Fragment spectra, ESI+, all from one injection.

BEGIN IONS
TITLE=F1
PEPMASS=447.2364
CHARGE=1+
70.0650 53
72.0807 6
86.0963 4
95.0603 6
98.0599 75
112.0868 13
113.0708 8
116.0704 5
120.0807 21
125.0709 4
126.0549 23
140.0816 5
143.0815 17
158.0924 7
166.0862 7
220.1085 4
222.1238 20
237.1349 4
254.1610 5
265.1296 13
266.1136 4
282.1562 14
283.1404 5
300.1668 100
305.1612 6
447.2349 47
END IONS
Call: Likely formula C21H30N6O5 ([M+H]+, ion C21H31N6O5+). Elutes at 3.7 min.
Peaks: 447.2349 = C21H31N6O5+ precursor; 305.1612 = C15H21N4O3+; 300.1668 = C12H22N5O4+; 283.1404 = C12H19N4O4+; 282.1562 = C12H20N5O3+; 266.1136 = C12H16N3O4+; 265.1296 = C12H17N4O3+; 254.1610 = C11H20N5O2+; 237.1349 = C11H17N4O2+; 222.1238 = C11H16N3O2+; 220.1085 = C11H14N3O2+; 166.0862 = C9H12NO2+; 158.0924 = C6H12N3O2+; 143.0815 = C6H11N2O2+; 140.0816 = C6H10N3O+; 126.0549 = C6H8NO2+; 125.0709 = C6H9N2O+; 120.0807 = C8H10N+; 116.0704 = C5H10NO2+; 113.0708 = C5H9N2O+; 112.0868 = C5H10N3+; 98.0599 = C5H8NO+; 95.0603 = C5H7N2+; 86.0963 = C5H12N+; 72.0807 = C4H10N+; 70.0650 = C4H8N+
Possible structures for C21H30N6O5 [M+H]+ (probability): 0.13 NC(N)=NCCCC(NC(=O)C1CCCN1C(=O)C(N)Cc1ccccc1)C(=O)C(=O)O; 0.87 none of these

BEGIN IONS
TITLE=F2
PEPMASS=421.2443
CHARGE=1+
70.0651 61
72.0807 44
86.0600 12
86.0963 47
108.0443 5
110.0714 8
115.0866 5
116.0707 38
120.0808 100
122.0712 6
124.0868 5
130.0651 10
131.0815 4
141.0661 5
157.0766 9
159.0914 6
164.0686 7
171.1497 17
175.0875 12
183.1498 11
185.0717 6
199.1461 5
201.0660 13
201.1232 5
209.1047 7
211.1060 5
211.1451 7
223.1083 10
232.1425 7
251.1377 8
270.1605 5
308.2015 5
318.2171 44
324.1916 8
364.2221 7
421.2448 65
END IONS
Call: Fragments with one fitting formula: 171.1497 C9H19N2O+, 159.0914 C10H11N2+, 157.0766 C10H9N2+, 141.0661 C6H9N2O2+, 130.0651 C9H8N+, 122.0712 C6H8N3+, 120.0808 C8H10N+, 116.0707 C5H10NO2+, 115.0866 C5H11N2O+, 110.0714 C5H8N3+, 86.0963 C5H12N+, 86.0600 C4H8NO+, 72.0807 C4H10N+, 70.0651 C4H8N+. Elutes at 3.7 min.

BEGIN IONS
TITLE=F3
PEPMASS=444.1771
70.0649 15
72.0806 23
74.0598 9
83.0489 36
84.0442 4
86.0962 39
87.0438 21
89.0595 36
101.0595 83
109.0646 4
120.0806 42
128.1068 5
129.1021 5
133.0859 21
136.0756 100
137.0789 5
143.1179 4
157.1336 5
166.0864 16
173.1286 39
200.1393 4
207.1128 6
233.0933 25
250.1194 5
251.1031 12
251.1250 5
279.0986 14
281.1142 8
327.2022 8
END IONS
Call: Tentative composition C22H26N3O7+. Elutes at 3.7 min.
Peaks: 281.1142 = C13H17N2O5+; 279.0986 = C13H15N2O5+; 251.1031 = C12H15N2O4+; 250.1194 = C12H16N3O3+; 207.1128 = C11H15N2O2+; 200.1393 = C9H18N3O2+; 173.1286 = C8H17N2O2+; 166.0864 = C9H12NO2+; 157.1336 = C8H17N2O+; 143.1179 = C7H15N2O+; 136.0756 = C8H10NO+; 129.1021 = C6H13N2O+; 128.1068 = C7H14NO+; 120.0806 = C8H10N+; 109.0646 = C7H9O+; 101.0595 = C5H9O2+; 89.0595 = C4H9O2+; 87.0438 = C4H7O2+; 86.0962 = C5H12N+; 84.0442 = C4H6NO+; 83.0489 = C5H7O+; 74.0598 = C3H8NO+; 72.0806 = C4H10N+; 70.0649 = C4H8N+
Possible structures for C22H25N3O7 [M+H]+ (probability): 0.19 Asp-Tyr-Phe, NC(CC(=O)O)C(=O)NC(Cc1ccc(O)cc1)C(=O)NC(Cc1ccccc1)C(=O)O; 0.11 Phe-Tyr-Asp, NC(Cc1ccccc1)C(=O)NC(Cc1ccc(O)cc1)C(=O)NC(CC(=O)O)C(=O)O; 0.10 Tyr-Asp-Phe, NC(Cc1ccc(O)cc1)C(=O)NC(CC(=O)O)C(=O)NC(Cc1ccccc1)C(=O)O; 0.05 Tyr-Phe-Asp, NC(Cc1ccc(O)cc1)C(=O)NC(Cc1ccccc1)C(=O)NC(CC(=O)O)C(=O)O; 0.55 none of these

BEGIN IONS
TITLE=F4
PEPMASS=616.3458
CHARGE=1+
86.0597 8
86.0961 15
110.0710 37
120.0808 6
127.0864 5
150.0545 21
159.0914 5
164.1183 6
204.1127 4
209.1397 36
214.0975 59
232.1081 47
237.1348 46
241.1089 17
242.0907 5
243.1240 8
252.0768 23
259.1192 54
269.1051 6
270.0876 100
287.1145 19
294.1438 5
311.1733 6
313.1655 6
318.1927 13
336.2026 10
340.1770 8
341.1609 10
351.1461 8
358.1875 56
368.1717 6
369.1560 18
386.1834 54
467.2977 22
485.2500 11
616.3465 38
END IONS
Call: Fragments with one fitting formula: 164.1183 C9H14N3+, 127.0864 C6H11N2O+, 120.0808 C8H10N+, 110.0710 C5H8N3+, 86.0961 C5H12N+, 86.0597 C4H8NO+. Elutes at 3.7 min.

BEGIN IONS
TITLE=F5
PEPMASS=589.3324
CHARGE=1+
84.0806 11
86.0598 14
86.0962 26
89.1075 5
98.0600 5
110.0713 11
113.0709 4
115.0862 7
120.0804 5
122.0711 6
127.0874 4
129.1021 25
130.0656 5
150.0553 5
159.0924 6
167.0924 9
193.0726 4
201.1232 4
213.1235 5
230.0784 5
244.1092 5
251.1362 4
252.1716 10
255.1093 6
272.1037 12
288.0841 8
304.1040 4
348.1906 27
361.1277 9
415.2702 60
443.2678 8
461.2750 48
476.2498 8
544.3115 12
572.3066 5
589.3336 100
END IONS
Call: Tentative composition C27H46N6NaO7+. Another ion of the same compound would help confirm this. Elutes at 3.8 min.
Peaks: 589.3336 = C27H46N6NaO7+ precursor; 572.3066 = C27H43N5NaO7+; 544.3115 = C26H43N5NaO6+; 361.1277 = C19H21O7+; 304.1040 = C13H14N5O4+; 288.0841 = C13H15NNaO5+; 255.1093 = C10H15N4O4+; 251.1362 = C11H20N2NaO3+; 230.0784 = C11H13NNaO3+; 213.1235 = C10H17N2O3+; 201.1232 = C9H17N2O3+; 193.0726 = C8H9N4O2+; 159.0924 = C10H11N2+; 150.0553 = C8H8NO2+; 130.0656 = C9H8N+; 129.1021 = C6H13N2O+; 127.0874 = C6H11N2O+; 122.0711 = C6H8N3+; 120.0804 = C8H10N+; 115.0862 = C5H11N2O+; 113.0709 = C5H9N2O+; 110.0713 = C5H8N3+; 98.0600 = C5H8NO+; 89.1075 = C4H13N2+; 86.0962 = C5H12N+; 86.0598 = C4H8NO+; 84.0806 = C5H10N+

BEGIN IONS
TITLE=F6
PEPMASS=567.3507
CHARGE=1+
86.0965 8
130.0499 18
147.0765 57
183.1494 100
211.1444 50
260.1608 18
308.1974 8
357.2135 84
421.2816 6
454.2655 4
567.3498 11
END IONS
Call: Tentative composition C27H47N6O7+. Elutes at 3.8 min.
Peaks: 567.3498 = C27H47N6O7+ precursor; 454.2655 = C21H36N5O6+; 421.2816 = C22H37N4O4+; 357.2135 = C16H29N4O5+; 308.1974 = C16H26N3O3+; 260.1608 = C11H22N3O4+; 211.1444 = C11H19N2O2+; 183.1494 = C10H19N2O+; 147.0765 = C5H11N2O3+; 130.0499 = C5H8NO3+; 86.0965 = C5H12N+
Possible structures for C27H46N6O7 [M+H]+ (probability): 0.11 CCC(C)C(NC(=O)C1CCCN1)C(=O)NC(CCC(N)=O)C(=O)NC(C(=O)N1CCCC1C(=O)O)C(C)CC (in silico); 0.89 none of these

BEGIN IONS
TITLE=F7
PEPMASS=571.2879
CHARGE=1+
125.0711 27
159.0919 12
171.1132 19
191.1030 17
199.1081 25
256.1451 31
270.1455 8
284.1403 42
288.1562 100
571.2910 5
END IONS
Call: Tentative composition C28H39N6O7+. Elutes at 3.8 min.
Peaks: 571.2910 = C28H39N6O7+ precursor; 288.1562 = C12H22N3O5+; 284.1403 = C16H18N3O2+; 270.1455 = C12H20N3O4+; 256.1451 = C15H18N3O+; 199.1081 = C9H15N2O3+; 191.1030 = C7H15N2O4+; 171.1132 = C8H15N2O2+; 159.0919 = C10H11N2+; 125.0711 = C6H9N2O+

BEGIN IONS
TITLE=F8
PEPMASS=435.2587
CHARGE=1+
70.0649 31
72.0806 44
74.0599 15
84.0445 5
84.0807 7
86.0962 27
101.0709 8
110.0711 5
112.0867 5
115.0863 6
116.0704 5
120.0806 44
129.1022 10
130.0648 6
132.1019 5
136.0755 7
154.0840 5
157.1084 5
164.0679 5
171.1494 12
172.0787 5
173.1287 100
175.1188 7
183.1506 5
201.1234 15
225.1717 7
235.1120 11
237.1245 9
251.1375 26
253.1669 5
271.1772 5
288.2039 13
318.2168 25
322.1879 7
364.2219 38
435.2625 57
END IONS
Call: Fragments with one fitting formula: 173.1287 C8H17N2O2+, 171.1494 C9H19N2O+, 136.0755 C8H10NO+, 132.1019 C6H14NO2+, 130.0648 C9H8N+, 129.1022 C6H13N2O+, 120.0806 C8H10N+, 116.0704 C5H10NO2+, 115.0863 C5H11N2O+, 101.0709 C4H9N2O+, 86.0962 C5H12N+, 84.0807 C5H10N+, 84.0445 C4H6NO+, 74.0599 C3H8NO+, 72.0806 C4H10N+, 70.0649 C4H8N+. Elutes at 3.8 min.

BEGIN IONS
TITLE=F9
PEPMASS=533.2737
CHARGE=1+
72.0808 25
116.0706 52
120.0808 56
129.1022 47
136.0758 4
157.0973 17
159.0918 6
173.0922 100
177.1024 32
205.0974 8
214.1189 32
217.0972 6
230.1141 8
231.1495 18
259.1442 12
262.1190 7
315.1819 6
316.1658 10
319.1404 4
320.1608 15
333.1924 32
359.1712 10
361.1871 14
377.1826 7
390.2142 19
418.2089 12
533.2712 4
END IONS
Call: Tentative composition C25H37N6O7+. Elutes at 3.8 min.
Peaks: 533.2712 = C25H37N6O7+ precursor; 418.2089 = C20H28N5O5+; 390.2142 = C19H28N5O4+; 377.1826 = C18H25N4O5+; 361.1871 = C18H25N4O4+; 359.1712 = C18H23N4O4+; 333.1924 = C17H25N4O3+; 320.1608 = C16H22N3O4+; 319.1404 = C15H19N4O4+; 316.1658 = C17H22N3O3+; 315.1819 = C17H23N4O2+; 262.1190 = C13H16N3O3+; 259.1442 = C15H19N2O2+; 231.1495 = C14H19N2O+; 230.1141 = C9H16N3O4+; 217.0972 = C12H13N2O2+; 214.1189 = C9H16N3O3+; 205.0974 = C11H13N2O2+; 177.1024 = C10H13N2O+; 173.0922 = C7H13N2O3+; 159.0918 = C10H11N2+; 157.0973 = C7H13N2O2+; 136.0758 = C8H10NO+; 129.1022 = C6H13N2O+; 120.0808 = C8H10N+; 116.0706 = C5H10NO2+; 72.0808 = C4H10N+

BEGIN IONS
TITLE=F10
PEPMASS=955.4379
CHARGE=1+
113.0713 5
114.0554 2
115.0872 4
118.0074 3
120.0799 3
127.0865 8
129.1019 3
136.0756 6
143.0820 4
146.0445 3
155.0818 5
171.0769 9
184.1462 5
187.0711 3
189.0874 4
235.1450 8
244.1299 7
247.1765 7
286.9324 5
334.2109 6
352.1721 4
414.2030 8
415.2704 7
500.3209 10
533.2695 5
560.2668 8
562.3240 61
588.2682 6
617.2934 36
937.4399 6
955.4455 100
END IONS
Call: Fragments with one fitting formula: 171.0769 C7H11N2O3+, 155.0818 C7H11N2O2+, 143.0820 C6H11N2O2+, 136.0756 C8H10NO+, 129.1019 C6H13N2O+, 127.0865 C6H11N2O+, 115.0872 C5H11N2O+, 113.0713 C5H9N2O+. Elutes at 3.8 min.

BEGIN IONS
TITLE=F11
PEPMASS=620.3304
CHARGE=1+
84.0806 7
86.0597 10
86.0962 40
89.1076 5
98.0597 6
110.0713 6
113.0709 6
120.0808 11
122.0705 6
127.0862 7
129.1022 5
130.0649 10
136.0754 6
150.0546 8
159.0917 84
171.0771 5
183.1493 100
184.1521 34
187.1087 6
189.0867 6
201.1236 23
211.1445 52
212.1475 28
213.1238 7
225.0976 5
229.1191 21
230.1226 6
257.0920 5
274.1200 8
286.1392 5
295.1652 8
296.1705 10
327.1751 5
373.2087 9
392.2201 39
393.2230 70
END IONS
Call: [M+H]+ of C30H45N5O9; a weak lead is CC(C)CC(NC(=O)C(CC(=O)O)NC(=O)C(CC(C)C)NC(=O)C1CCCN1C(=O)C(N)Cc1ccc(O)cc1)C(=O)O or something close to it. Elutes at 3.8 min.
Peaks: 373.2087 = C16H29N4O6+; 327.1751 = C24H23O+; 296.1705 = C12H26NO7+; 295.1652 = C15H23N2O4+; 286.1392 = C12H20N3O5+; 257.0920 = C14H13N2O3+; 229.1191 = C10H17N2O4+; 213.1238 = C10H17N2O3+; 211.1445 = C11H19N2O2+; 201.1236 = C9H17N2O3+; 189.0867 = C7H13N2O4+; 187.1087 = C8H15N2O3+; 183.1493 = C10H19N2O+; 171.0771 = C7H11N2O3+; 159.0917 = C10H11N2+; 150.0546 = C8H8NO2+; 136.0754 = C8H10NO+; 130.0649 = C9H8N+; 129.1022 = C6H13N2O+; 127.0862 = C6H11N2O+; 122.0705 = C6H8N3+; 120.0808 = C8H10N+; 113.0709 = C5H9N2O+; 110.0713 = C5H8N3+; 98.0597 = C5H8NO+; 89.1076 = C4H13N2+; 86.0962 = C5H12N+; 86.0597 = C4H8NO+; 84.0806 = C5H10N+

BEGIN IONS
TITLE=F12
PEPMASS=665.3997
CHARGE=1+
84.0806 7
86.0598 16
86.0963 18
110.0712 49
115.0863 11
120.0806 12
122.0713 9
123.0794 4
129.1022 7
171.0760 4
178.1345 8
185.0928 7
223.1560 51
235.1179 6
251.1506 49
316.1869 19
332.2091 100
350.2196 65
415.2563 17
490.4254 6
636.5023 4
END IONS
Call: Tentative composition C31H53N8O8+. Elutes at 3.8 min.
Peaks: 350.2196 = C17H28N5O3+; 332.2091 = C17H26N5O2+; 316.1869 = C14H26N3O5+; 251.1506 = C12H19N4O2+; 235.1179 = C10H19O6+; 223.1560 = C11H19N4O+; 185.0928 = C8H13N2O3+; 178.1345 = C10H16N3+; 171.0760 = C7H11N2O3+; 129.1022 = C6H13N2O+; 122.0713 = C6H8N3+; 120.0806 = C8H10N+; 115.0863 = C5H11N2O+; 110.0712 = C5H8N3+; 86.0963 = C5H12N+; 86.0598 = C4H8NO+; 84.0806 = C5H10N+

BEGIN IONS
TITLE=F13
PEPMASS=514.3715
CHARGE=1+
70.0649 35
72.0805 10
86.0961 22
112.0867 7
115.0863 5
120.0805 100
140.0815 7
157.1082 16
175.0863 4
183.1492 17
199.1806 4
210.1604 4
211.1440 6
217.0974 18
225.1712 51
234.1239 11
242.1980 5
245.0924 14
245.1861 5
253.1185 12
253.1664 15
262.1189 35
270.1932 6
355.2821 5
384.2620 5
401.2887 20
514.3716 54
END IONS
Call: Fragments with one fitting formula: 157.1082 C6H13N4O+, 140.0815 C6H10N3O+, 120.0805 C8H10N+, 112.0867 C5H10N3+, 86.0961 C5H12N+, 72.0805 C4H10N+, 70.0649 C4H8N+. Elutes at 3.9 min.

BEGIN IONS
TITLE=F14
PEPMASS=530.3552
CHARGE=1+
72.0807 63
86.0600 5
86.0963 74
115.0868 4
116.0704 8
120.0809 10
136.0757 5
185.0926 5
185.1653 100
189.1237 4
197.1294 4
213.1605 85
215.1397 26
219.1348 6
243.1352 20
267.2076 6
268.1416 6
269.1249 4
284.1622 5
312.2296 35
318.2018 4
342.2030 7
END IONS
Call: Tentative composition C25H48N5O7+. Elutes at 3.9 min.
Peaks: 342.2030 = C16H28N3O5+; 318.2018 = C14H28N3O5+; 269.1249 = C11H17N4O4+; 267.2076 = C15H27N2O2+; 219.1348 = C9H19N2O4+; 215.1397 = C10H19N2O3+; 213.1605 = C11H21N2O2+; 197.1294 = C10H17N2O2+; 189.1237 = C8H17N2O3+; 185.1653 = C10H21N2O+; 185.0926 = C8H13N2O3+; 136.0757 = C8H10NO+; 120.0809 = C8H10N+; 116.0704 = C5H10NO2+; 115.0868 = C5H11N2O+; 86.0963 = C5H12N+; 86.0600 = C4H8NO+; 72.0807 = C4H10N+

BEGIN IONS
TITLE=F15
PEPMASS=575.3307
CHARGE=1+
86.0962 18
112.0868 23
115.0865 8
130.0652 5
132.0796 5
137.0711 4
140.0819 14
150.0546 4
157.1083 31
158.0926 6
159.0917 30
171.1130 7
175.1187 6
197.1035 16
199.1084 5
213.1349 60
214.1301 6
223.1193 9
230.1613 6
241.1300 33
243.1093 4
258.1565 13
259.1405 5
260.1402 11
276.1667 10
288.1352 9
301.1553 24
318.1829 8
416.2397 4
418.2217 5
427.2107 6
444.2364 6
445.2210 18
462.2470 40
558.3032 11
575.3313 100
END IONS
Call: Tentative composition C27H43N8O6+. Likely class: Polypeptides. Elutes at 3.9 min.
Peaks: 575.3313 = C27H43N8O6+ precursor; 558.3032 = C27H40N7O6+; 462.2470 = C21H32N7O5+; 444.2364 = C21H30N7O4+; 416.2397 = C20H30N7O3+; 318.1829 = C19H26O4+•; 301.1553 = C17H21N2O3+; 288.1352 = C15H18N3O3+; 276.1667 = C10H22N5O4+; 260.1402 = C14H18N3O2+; 259.1405 = C10H19N4O4+; 258.1565 = C10H20N5O3+; 241.1300 = C10H17N4O3+; 230.1613 = C9H20N5O2+; 223.1193 = C10H15N4O2+; 214.1301 = C8H16N5O2+; 213.1349 = C9H17N4O2+; 197.1035 = C8H13N4O2+; 175.1187 = C6H15N4O2+; 171.1130 = C8H15N2O2+; 159.0917 = C10H11N2+; 158.0926 = C6H12N3O2+; 157.1083 = C6H13N4O+; 150.0546 = C8H8NO2+; 140.0819 = C6H10N3O+; 137.0711 = C7H9N2O+; 130.0652 = C9H8N+; 115.0865 = C5H11N2O+; 112.0868 = C5H10N3+; 86.0962 = C5H12N+

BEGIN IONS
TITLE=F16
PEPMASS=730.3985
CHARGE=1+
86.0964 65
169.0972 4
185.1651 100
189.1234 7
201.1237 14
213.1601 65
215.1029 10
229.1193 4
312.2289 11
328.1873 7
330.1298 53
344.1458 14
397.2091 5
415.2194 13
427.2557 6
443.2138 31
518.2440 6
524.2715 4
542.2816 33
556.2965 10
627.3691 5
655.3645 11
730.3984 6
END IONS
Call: Tentative composition C32H56N7O12+. Another ion of the same compound would help confirm this. Elutes at 3.9 min.
Peaks: 730.3984 = C32H56N7O12+ precursor; 655.3645 = C30H51N6O10+; 556.2965 = C25H42N5O9+; 542.2816 = C24H40N5O9+; 427.2557 = C20H35N4O6+; 415.2194 = C18H31N4O7+; 397.2091 = C18H29N4O6+; 330.1298 = C13H20N3O7+; 312.2289 = C16H30N3O3+; 215.1029 = C9H15N2O4+; 213.1601 = C11H21N2O2+; 201.1237 = C9H17N2O3+; 189.1234 = C8H17N2O3+; 185.1651 = C10H21N2O+; 169.0972 = C8H13N2O2+; 86.0964 = C5H12N+

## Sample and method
Source: Burkholderia
Instrument: Orbitrap ID-X
Genotype: empty vector control
Method: Orbitrap ID-X LC-MS/MS
Extract: XAD resin
Project: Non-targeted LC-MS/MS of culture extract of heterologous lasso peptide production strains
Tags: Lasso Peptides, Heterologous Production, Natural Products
